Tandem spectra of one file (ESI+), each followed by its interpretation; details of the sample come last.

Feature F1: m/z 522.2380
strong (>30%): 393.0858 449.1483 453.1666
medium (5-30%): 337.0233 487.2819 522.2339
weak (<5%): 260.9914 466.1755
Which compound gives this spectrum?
Candidate ion formulas, none certain: C23H40NO10S+, score 0.27; C32H32N3O4+, score 0.12. Eluted at 0.8 min.

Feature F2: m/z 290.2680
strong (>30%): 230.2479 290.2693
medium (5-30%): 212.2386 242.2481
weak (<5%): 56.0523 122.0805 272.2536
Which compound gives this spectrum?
Tentative composition C16H36NO3+. Confidence 0.88. Eluted at 0.9 min.
Fragment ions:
230.2479 C14H32NO+ (C2H4O2 lost)
242.2481 C15H32NO+ (CH4O2 lost)
290.2693 precursor
Ranked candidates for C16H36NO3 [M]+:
dodecyl-hydroxy-bis(2-hydroxyethyl)azanium, CCCCCCCCCCCC[N+](O)(CCO)CCO, p=0.07
CCCCCCCCCCCC[N+](CO)(CO)CCO (in silico), p=0.06
not listed, p=0.87

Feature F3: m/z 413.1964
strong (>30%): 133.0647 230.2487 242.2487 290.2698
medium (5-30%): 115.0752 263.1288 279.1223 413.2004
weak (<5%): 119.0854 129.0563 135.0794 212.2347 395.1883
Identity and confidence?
Tentative composition C24H29O6+. This scan alone may not settle the call. Much of the strong signal is not assigned to this ion. Eluted at 0.9 min.

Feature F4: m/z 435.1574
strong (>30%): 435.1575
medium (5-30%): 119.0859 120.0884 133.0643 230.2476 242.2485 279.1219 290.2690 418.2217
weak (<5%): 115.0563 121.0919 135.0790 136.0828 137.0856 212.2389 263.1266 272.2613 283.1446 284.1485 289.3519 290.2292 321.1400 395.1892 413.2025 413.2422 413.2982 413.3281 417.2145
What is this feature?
Tentative composition C24H28KO5+. This ion alone may not settle the call. Eluted at 0.9 min.

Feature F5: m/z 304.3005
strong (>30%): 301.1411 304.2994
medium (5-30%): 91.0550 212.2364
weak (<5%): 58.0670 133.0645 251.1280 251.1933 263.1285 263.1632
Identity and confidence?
Tentative composition C21H38N+. Eluted at 0.9 min.

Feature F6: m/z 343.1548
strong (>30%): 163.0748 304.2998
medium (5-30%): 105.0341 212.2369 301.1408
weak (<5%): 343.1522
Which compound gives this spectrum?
Tentative composition C20H23O5+. Much of the strong signal is not assigned to this ion. Eluted at 0.9 min.

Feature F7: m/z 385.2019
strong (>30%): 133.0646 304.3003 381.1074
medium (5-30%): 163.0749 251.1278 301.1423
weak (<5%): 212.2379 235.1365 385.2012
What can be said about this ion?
Tentative composition C23H29O5+. Confidence 0.57. Eluted at 0.9 min.
Fragment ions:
133.0646 C9H9O+
163.0749 C10H11O2+
251.1278 C14H19O4+
301.1423 C18H21O4+ (C5H8O lost)
385.2012 precursor

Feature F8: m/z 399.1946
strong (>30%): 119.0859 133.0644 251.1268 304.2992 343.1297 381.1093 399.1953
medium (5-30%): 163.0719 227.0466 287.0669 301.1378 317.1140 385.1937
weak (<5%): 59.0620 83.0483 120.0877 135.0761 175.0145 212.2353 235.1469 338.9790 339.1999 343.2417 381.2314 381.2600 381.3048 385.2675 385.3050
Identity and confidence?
Mass differences fit C4H8 to 343.1297. Small ions: 119.0859 C9H11+. Eluted at 0.9 min.

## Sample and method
Source: Mus musculus
Time: 1 year old
Genotype: Abca1/Abcg1 double knockout, cone specific
Material: retinal tissue
Project: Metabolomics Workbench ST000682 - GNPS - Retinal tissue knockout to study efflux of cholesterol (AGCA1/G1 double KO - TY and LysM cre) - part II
